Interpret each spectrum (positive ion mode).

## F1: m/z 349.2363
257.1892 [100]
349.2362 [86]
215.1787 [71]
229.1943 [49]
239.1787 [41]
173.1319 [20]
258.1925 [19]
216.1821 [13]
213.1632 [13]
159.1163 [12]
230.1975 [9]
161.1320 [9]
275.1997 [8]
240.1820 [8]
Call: Likely formula C21H32O4 ([M+H]+, ion C21H33O4+). Estimated probability 0.75. Elutes at 8.8 min.
Fragment ions: 159.1163 = C12H15+; 161.1320 = C12H17+; 173.1319 = C13H17+; 213.1632 = C16H21+; 215.1787 = C16H23+; 229.1943 = C17H25+; 239.1787 = C18H23+; 257.1892 = C18H25O+ (loss of C3H8O3); 275.1997 = C18H27O2+ (loss of C3H6O2); 349.2362 = C21H33O4+ precursor

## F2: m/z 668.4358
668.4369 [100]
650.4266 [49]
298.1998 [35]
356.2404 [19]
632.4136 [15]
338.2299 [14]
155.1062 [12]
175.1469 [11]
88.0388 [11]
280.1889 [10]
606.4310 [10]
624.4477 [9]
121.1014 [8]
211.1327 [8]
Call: Best ion formula, uncertain: C36H62NO10+. This scan alone may not settle the call. Estimated probability 0.89. Elutes at 8.0 min.
Fragment ions: 88.0388 = C3H6NO2+; 121.1014 = C9H13+; 155.1062 = C9H15O2+; 175.1469 = C13H19+; 211.1327 = C12H19O3+; 280.1889 = C16H26NO3+; 298.1998 = C16H28NO4+; 338.2299 = C19H32NO4+; 356.2404 = C19H34NO5+; 632.4136 = C36H58NO8+ (loss of 2 H2O); 668.4369 = C36H62NO10+ precursor

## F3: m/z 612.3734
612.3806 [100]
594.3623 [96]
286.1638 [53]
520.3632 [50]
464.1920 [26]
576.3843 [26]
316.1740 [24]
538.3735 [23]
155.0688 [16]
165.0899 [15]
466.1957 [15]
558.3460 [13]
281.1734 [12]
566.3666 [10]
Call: Losses from the precursor: H2O to 594.3623, CH2O2 to 566.3666. Elutes at 8.0 min.

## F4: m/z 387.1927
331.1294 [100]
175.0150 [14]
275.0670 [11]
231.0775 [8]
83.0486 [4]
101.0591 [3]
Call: Losses from the precursor: C4H8 to 331.1294. Formula candidates: C19H32O6P+ (78% of fragment height); C24H28NaO3+ (81% of fragment height). Top candidate: [M+H]+ of C19H31O6P. Under C19H32O6P+: fragment formulas: 331.1294 C15H24O6P+, 275.0670 C11H16O6P+, 231.0775 C10H16O4P+, 175.0150 C6H8O4P+. Elutes at 8.6 min.

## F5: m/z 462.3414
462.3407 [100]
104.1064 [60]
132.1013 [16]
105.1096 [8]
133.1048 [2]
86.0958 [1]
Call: [M+H]+ of C24H47NO7; probably LDGCC 14:0, CCCCCCCCCCCCCC(=O)OCC(O)COC(OCC[N+](C)(C)C)C(=O)[O-] or a near isomer. This scan alone may not settle the call. Estimated probability 0.70. Elutes at 8.8 min.
Fragment ions: 104.1064 = C5H14NO+; 132.1013 = C6H14NO2+; 462.3407 = C24H48NO7+ precursor
Candidates for C24H47NO7 [M+H]+, with the chance of each: LDGCC 14:0, CCCCCCCCCCCCCC(=O)OCC(O)COC(OCC[N+](C)(C)C)C(=O)[O-] 13%; none of these 87%

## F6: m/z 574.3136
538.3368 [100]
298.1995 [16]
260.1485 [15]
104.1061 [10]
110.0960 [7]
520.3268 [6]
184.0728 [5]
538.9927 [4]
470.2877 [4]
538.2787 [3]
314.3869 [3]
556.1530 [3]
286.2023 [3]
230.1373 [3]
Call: Losses from the precursor: HCl to 538.3368. Fragments with one fitting formula: 110.0960 C7H12N+, 104.1061 C5H14NO+. Elutes at 7.9 min.

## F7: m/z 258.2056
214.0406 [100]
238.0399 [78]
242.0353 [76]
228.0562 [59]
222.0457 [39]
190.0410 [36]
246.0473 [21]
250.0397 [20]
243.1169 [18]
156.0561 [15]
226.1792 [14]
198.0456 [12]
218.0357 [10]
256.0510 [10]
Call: Ion formula C14H28NO3+; adduct and structure open. This scan alone may not settle the call. Elutes at 8.1 min.

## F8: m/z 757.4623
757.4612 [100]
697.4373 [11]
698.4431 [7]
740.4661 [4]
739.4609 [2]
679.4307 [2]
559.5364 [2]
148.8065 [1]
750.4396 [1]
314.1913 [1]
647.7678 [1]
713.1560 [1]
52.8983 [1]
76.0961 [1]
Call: Best ion formula, uncertain: C42H65N2O10+. This scan alone may not settle the call. Elutes at 8.1 min.

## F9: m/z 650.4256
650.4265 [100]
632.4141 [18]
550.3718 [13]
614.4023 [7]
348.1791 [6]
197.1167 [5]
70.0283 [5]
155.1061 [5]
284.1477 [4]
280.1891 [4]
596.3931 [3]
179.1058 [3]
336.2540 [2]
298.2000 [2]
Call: Best ion formula, uncertain: C36H60NO9+. This ion alone may not settle the call. Estimated probability 0.52. Elutes at 8.1 min.
Fragment ions: 70.0283 = C3H4NO+; 155.1061 = C9H15O2+; 179.1058 = C11H15O2+; 197.1167 = C11H17O3+; 280.1891 = C16H26NO3+; 284.1477 = C14H22NO5+; 298.2000 = C16H28NO4+; 348.1791 = C19H26NO5+; 550.3718 = C31H52NO7+; 596.3931 = C36H54NO6+ (loss of 3 H2O); 614.4023 = C36H56NO7+ (loss of 2 H2O); 632.4141 = C36H58NO8+ (loss of H2O); 650.4265 = C36H60NO9+ precursor

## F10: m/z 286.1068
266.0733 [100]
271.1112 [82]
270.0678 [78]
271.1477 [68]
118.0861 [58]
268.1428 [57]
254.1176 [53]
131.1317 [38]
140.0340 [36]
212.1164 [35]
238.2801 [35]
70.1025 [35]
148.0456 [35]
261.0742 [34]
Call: Ion formula C16H16NO4+; adduct and structure open. This scan alone may not settle the call. Elutes at 8.5 min.

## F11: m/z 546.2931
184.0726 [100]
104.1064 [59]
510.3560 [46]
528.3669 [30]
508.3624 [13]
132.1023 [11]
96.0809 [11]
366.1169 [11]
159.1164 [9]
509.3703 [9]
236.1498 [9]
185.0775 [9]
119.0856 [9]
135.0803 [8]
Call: Fragments with one fitting formula: 159.1164 C12H15+, 135.0803 C9H11O+, 104.1064 C5H14NO+, 96.0809 C6H10N+. Elutes at 8.9 min.

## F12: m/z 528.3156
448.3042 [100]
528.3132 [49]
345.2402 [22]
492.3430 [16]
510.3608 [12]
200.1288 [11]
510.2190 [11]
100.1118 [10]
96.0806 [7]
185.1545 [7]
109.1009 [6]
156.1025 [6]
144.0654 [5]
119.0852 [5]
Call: Fragments with one fitting formula: 144.0654 C6H10NO3+, 119.0852 C9H11+, 109.1009 C8H13+, 100.1118 C6H14N+, 96.0806 C6H10N+. Formula candidates: C27H46NO9+ (59% of fragment height). Elutes at 8.8 min.

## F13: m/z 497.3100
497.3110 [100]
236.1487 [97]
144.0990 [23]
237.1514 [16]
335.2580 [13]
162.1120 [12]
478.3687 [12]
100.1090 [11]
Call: Ion formula C27H45O8+; adduct and structure open. This scan alone may not settle the call. Elutes at 8.7 min.

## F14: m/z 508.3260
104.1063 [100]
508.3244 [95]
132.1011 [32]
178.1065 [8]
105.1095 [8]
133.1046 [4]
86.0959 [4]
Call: [M+H]+ of C28H45NO7; probably CCC=CCC=CCC=CCC=CCC=CCC(=O)OCC(O)COC(OCC[N+](C)(C)C)C(=O)[O-] or a near isomer. Estimated probability 0.71. Elutes at 8.3 min.
Fragment ions: 104.1063 = C5H14NO+; 132.1011 = C6H14NO2+; 178.1065 = C7H16NO4+; 508.3244 = C28H46NO7+ precursor
Candidates for C28H45NO7 [M+H]+, with the chance of each: CCC=CCC=CCC=CCC=CCC=CCC(=O)OCC(O)COC(OCC[N+](C)(C)C)C(=O)[O-] 71%; none of these 29%

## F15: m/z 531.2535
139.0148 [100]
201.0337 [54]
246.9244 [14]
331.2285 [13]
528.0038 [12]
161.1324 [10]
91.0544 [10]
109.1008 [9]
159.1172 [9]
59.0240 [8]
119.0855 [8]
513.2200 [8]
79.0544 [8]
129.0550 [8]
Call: Fragments with one fitting formula: 119.0855 C9H11+, 109.1008 C8H13+, 91.0544 C7H7+, 79.0544 C6H7+. Elutes at 8.3 min.

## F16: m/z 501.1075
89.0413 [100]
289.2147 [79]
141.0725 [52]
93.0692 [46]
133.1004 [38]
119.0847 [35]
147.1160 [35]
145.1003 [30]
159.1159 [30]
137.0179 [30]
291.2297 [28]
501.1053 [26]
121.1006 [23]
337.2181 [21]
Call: Fragments with one fitting formula: 159.1159 C12H15+, 147.1160 C11H15+, 145.1003 C11H13+, 133.1004 C10H13+, 121.1006 C9H13+, 119.0847 C9H11+, 93.0692 C7H9+. Elutes at 8.0 min.

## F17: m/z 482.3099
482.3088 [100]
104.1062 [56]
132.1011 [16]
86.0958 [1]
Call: [M+H]+ of C26H43NO7; a weak lead is CCC=CCC=CCC=CCC=CCCC(=O)OCC(O)COC(OCC[N+](C)(C)C)C(=O)[O-] or something close to it. Estimated probability 0.51. Elutes at 8.0 min.
Fragment ions: 104.1062 = C5H14NO+; 132.1011 = C6H14NO2+; 482.3088 = C26H44NO7+ precursor

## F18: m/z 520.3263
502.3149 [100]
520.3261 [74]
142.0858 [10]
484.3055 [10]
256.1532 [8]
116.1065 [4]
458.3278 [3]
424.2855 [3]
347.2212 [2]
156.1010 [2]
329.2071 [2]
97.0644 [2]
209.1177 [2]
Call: Best ion formula, uncertain: C29H46NO7+. Estimated probability 0.85. Elutes at 8.3 min.
Fragment ions: 142.0858 = C7H12NO2+; 256.1532 = C13H22NO4+; 502.3149 = C29H44NO6+ (loss of H2O); 520.3261 = C29H46NO7+ precursor

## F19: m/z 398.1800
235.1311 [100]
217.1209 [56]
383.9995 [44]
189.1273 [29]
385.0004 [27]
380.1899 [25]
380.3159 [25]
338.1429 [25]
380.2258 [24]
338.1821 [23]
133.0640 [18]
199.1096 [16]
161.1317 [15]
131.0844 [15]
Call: Fragments with one fitting formula: 161.1317 C12H17+, 131.0844 C10H11+. Elutes at 8.3 min.

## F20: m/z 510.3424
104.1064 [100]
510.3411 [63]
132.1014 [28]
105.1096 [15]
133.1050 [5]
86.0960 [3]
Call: [M+H]+ of C28H47NO7; probably LDGCC 18:4, CCC=CCC=CCC=CCC=CCCCCC(=O)OCC(O)COC(OCC[N+](C)(C)C)C(=O)[O-] or a near isomer. Class: Fatty Acyls. Estimated probability 0.77. Elutes at 8.6 min.
Fragment ions: 104.1064 = C5H14NO+; 132.1014 = C6H14NO2+; 510.3411 = C28H48NO7+ precursor
Candidates for C28H47NO7 [M+H]+, with the chance of each: LDGCC 18:4, CCC=CCC=CCC=CCC=CCCCCC(=O)OCC(O)COC(OCC[N+](C)(C)C)C(=O)[O-] 77%; none of these 23%

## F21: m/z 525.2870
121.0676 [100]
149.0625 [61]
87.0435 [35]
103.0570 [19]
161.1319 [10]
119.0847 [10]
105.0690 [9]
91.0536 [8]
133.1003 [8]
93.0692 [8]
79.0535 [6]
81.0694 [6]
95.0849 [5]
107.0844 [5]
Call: Formula candidates: C28H45O7S+ (94% of fragment height). Top candidate: [M+H]+ of C28H44O7S. Under C28H45O7S+: assigned ions: 161.1319 C12H17+, 149.0625 C6H13O2S+, 133.1003 C10H13+, 121.0676 C5H13OS+, 119.0847 C9H11+, 107.0844 C8H11+, 105.0690 C8H9+, 103.0570 C5H11S+, 95.0849 C7H11+, 93.0692 C7H9+, 91.0536 C7H7+, 87.0435 C4H7O2+, 81.0694 C6H9+, 79.0535 C6H7+. Elutes at 8.3 min.

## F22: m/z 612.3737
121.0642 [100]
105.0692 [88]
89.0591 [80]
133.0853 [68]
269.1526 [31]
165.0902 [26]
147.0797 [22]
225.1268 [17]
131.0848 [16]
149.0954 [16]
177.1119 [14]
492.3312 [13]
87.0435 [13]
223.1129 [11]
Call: Likely formula C32H50O10 ([M+NH4]+, ion C32H54NO10+). Estimated probability 0.88. Elutes at 8.8 min.
Fragment ions: 87.0435 = C4H7O2+; 89.0591 = C4H9O2+; 105.0692 = C8H9+; 121.0642 = C8H9O+; 131.0848 = C10H11+; 133.0853 = C6H13O3+; 147.0797 = C10H11O+; 149.0954 = C10H13O+; 165.0902 = C10H13O2+; 177.1119 = C8H17O4+; 225.1268 = C16H17O+; 269.1526 = C18H21O2+; 492.3312 = C28H46NO6+
Candidates for C32H50O10 [M+NH4]+, with the chance of each: CC(c1ccccc1)c1ccc(OCCOCCOCCOCCOCCOCCOCCOCCOCCO)cc1 (in silico) 9%; OCCOCCOCCOCCOCCOCCOCCOCCOCCOc1ccccc1CCc1ccccc1 (in silico) 3%; none of these 88%

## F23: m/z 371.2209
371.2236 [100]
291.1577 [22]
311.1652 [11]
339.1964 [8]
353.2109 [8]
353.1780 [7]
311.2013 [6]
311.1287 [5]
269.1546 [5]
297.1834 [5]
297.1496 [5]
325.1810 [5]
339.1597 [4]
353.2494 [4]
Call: Unassigned. Elutes at 8.9 min.

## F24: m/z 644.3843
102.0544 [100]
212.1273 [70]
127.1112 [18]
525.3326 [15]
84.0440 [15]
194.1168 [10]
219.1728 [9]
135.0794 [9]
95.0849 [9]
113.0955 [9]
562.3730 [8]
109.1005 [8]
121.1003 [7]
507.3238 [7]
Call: Fragments with one fitting formula: 135.0794 C9H11O+, 127.1112 C8H15O+, 121.1003 C9H13+, 113.0955 C7H13O+, 109.1005 C8H13+, 102.0544 C4H8NO2+, 95.0849 C7H11+, 84.0440 C4H6NO+. Elutes at 8.6 min.

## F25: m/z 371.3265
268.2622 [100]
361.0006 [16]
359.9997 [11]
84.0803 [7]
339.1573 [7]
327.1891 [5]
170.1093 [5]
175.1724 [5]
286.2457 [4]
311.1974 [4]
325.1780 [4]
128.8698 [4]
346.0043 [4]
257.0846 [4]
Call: Best ion formula, uncertain: C21H43N2O3+. Estimated probability 0.79. Elutes at 8.6 min.
Fragment ions: 84.0803 = C5H10N+; 268.2622 = C17H34NO+

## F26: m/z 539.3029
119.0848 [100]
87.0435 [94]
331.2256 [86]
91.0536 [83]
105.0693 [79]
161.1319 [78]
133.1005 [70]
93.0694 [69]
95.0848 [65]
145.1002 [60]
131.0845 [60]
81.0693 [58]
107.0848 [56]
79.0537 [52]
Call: Fragments with one fitting formula: 161.1319 C12H17+, 145.1002 C11H13+, 133.1005 C10H13+, 131.0845 C10H11+, 119.0848 C9H11+, 107.0848 C8H11+, 105.0693 C8H9+, 95.0848 C7H11+, 93.0694 C7H9+, 91.0536 C7H7+, 87.0435 C4H7O2+, 81.0693 C6H9+, 79.0537 C6H7+. Formula candidates: C29H47O7S+ (92% of fragment height). Elutes at 8.7 min.

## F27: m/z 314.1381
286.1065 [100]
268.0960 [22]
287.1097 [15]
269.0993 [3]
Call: [M+H]+ of C18H19NO4, probably Coumarin 314, CCOC(=O)c1cc2cc3c4c(c2oc1=O)CCCN4CCC3. Class: Coumarins and derivatives. Estimated probability 0.86. Elutes at 8.5 min.
Fragment ions: 268.0960 = C16H14NO3+ (loss of C2H6O); 286.1065 = C16H16NO4+ (loss of C2H4)
Candidates for C18H19NO4 [M+H]+, with the chance of each: Coumarin 314, CCOC(=O)c1cc2cc3c4c(c2oc1=O)CCCN4CCC3 86%; none of these 14%

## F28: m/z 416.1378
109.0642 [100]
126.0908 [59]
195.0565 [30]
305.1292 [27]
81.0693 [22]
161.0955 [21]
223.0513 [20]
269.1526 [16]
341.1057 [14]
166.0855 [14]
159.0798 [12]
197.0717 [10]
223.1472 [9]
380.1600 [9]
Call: Best ion formula, uncertain: C20H28Cl2NO4+. Estimated probability 0.62. Elutes at 8.2 min.
Fragment ions: 81.0693 = C6H9+; 109.0642 = C7H9O+; 126.0908 = C7H12NO+; 159.0798 = C11H11O+; 161.0955 = C11H13O+; 166.0855 = C9H12NO2+; 195.0565 = C11H12ClO+; 197.0717 = C11H14ClO+; 223.0513 = C12H12ClO2+; 223.1472 = C17H19+; 269.1526 = C18H21O2+; 305.1292 = C18H22ClO2+; 341.1057 = C18H23Cl2O2+ (loss of C2H5NO2); 380.1600 = C20H27ClNO4+ (loss of HCl)

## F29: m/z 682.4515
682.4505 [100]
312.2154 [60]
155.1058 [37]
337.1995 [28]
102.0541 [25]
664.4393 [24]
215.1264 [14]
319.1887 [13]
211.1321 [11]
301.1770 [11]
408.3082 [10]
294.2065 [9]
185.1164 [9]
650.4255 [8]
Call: Losses from the precursor: H2O to 664.4393. Fragments with one fitting formula: 155.1058 C9H15O2+, 102.0541 C4H8NO2+. Elutes at 8.2 min.

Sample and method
Source given for the study: environmental samples
Instrument: LTQ Orbitrap Elite
Extract: PPL solid-phase extraction
Material: seawater dissolved organic matter
Setting: coastal pier, diel sampling
Method: positive mode DDA LC-MS/MS, LTQ Orbitrap Elite
Data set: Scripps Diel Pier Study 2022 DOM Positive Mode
